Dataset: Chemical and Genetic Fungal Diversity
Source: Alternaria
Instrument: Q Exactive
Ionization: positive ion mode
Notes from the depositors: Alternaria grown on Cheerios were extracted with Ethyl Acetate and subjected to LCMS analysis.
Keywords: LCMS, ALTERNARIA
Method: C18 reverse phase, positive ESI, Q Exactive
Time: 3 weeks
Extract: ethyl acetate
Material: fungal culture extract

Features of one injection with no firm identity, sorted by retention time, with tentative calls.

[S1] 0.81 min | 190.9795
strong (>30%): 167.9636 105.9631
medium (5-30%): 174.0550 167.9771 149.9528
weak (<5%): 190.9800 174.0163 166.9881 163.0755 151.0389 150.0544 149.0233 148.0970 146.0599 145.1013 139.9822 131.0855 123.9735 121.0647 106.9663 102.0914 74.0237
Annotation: Likely inorganic or metal-containing ion. Estimated probability 0.80.

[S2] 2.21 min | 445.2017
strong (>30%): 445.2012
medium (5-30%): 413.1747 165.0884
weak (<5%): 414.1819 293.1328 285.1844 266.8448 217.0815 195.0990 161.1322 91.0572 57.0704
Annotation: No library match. Formula: undetermined. Losses from the precursor: CH4O to 413.1747. Fragments with one fitting formula: 161.1322 C12H17+, 57.0704 C4H9+.

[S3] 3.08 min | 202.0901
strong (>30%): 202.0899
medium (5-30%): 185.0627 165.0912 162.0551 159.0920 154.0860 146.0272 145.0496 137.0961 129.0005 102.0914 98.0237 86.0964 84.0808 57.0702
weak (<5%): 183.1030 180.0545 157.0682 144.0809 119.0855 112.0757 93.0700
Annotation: Ion formula probably C9H16NO2S+. Possibly formed in the source. Estimated probability 0.84.
